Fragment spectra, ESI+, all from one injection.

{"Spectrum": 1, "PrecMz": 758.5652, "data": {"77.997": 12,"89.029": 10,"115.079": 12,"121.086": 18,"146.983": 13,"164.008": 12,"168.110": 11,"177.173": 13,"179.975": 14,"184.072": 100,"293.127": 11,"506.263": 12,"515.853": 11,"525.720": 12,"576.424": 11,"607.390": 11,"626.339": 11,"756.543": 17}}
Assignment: Probably PC 34:2, C42H80NO8P, as [M+H]+. Estimated probability 0.77. Eluted at 559 s.
Annotated peaks: 77.997 = C4NO+ | 121.086 = C5H13O3+ | 146.983 = C4H4O4P+ | 184.072 = C5H15NO4P+ | 293.127 = C16H22O3P+

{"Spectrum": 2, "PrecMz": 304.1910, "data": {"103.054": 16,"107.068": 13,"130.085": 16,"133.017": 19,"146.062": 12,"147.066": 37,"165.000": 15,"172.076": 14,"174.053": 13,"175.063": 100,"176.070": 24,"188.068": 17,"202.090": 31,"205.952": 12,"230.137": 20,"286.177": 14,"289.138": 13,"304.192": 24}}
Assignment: Composition C18H26NO3+; not identified further. Eluted at 473 s.

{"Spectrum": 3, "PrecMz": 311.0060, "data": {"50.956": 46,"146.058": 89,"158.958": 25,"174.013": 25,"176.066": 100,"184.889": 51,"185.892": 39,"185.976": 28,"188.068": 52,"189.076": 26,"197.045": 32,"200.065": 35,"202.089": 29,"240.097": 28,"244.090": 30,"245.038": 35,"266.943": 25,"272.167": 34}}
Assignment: No formula scored well. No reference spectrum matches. Eluted at 740 s.

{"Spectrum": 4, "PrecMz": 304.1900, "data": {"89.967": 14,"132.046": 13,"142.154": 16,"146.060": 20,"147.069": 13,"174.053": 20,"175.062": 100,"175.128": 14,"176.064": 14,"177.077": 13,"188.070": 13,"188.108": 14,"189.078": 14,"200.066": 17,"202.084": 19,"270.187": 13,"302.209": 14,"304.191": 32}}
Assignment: Composition C18H26NO3+; not identified further. Eluted at 692 s.

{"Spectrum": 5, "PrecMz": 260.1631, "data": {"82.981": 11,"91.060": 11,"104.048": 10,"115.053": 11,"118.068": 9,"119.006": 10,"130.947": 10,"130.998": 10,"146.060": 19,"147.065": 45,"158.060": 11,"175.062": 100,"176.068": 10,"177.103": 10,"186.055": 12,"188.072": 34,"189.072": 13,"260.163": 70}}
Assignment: [M+H]+ of C16H21NO2; probably 2-heptyl-3-hydroxy-4(1H)-Quinolone, CCCCCCCc1nc2ccccc2c(O)c1O or a near isomer. Class: Quinolines and derivatives. Estimated probability 0.74. Eluted at 415 s.
Ranked candidates for C16H21NO2 [M+H]+: 0.43 2-heptyl-3-hydroxy-4(1H)-Quinolone, CCCCCCCc1nc2ccccc2c(O)c1O | 0.57 other
Annotated peaks: 104.048 = C7H6N+ | 115.053 = C9H7+ | 146.060 = C9H8NO+ | 158.060 = C10H8NO+ | 260.163 = C16H22NO2+ (precursor)

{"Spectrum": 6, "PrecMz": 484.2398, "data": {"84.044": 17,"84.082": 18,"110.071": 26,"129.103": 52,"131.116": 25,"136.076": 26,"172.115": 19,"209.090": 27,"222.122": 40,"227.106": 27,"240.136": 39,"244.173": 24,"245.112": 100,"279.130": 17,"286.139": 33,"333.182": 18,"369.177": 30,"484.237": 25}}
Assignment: Low-mass fragments fit 129.103 C6H13N2O+. No formula scored well. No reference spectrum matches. Eluted at 145 s.

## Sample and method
Species: Pseudomonas aeruginosa
Instrument: maXis
Preparation in this study: Isolates grown on Todd Hewitt agar plates, extracted and analyzed by LC-MS on a maXis qTOF.
Medium: Todd Hewitt agar
Material: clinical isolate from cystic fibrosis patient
Data set: CF Strains Todd Hewitt Agar
Keywords: Cystic fibrosis, bacterial isolates
